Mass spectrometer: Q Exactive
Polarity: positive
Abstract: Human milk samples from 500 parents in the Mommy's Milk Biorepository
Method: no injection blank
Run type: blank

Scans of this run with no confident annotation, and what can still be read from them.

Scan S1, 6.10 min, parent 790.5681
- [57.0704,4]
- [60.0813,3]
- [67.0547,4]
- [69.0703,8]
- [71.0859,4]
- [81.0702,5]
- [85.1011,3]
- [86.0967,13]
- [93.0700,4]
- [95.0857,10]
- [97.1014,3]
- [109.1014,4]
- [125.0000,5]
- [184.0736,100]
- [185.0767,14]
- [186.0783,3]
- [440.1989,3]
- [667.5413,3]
Best ion formula, uncertain: C44H82NNaO7P+. Likely class: Glycerophospholipids.
Annotated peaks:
- 67.0547 C5H7+
- 69.0703 C5H9+
- 81.0702 C6H9+
- 86.0967 C5H12N+
- 95.0857 C7H11+

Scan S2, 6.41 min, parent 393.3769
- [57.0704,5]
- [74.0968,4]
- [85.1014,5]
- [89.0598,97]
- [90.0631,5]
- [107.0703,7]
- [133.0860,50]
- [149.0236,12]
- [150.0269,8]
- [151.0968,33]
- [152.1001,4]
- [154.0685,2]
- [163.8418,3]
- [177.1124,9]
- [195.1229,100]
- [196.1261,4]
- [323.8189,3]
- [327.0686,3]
Ion C22H50NO4+, likely [M+NH4]+ of C22H46O4; structure open. The selected precursor is its M+1 isotope peak.

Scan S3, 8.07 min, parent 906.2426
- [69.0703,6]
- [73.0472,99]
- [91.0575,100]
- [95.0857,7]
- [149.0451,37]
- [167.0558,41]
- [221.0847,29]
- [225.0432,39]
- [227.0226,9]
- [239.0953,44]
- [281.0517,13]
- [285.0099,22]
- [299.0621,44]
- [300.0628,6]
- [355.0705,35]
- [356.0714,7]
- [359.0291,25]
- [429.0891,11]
Low-mass fragments fit 95.0857 C7H11+, 69.0703 C5H9+. Formula: undetermined. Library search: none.

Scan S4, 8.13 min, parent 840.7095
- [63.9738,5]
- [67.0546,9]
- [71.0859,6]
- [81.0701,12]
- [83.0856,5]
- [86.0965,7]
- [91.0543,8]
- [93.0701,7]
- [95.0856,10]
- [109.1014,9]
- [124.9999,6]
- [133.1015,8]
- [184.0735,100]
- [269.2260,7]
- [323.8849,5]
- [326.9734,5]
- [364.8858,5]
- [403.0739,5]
Low-mass fragments fit 133.1015 C10H13+, 109.1014 C8H13+, 95.0856 C7H11+, 93.0701 C7H9+, 91.0543 C7H7+, 86.0965 C5H12N+, 83.0856 C6H11+, 81.0701 C6H9+, 71.0859 C5H11+, 67.0546 C5H7+. Formula: undetermined. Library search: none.
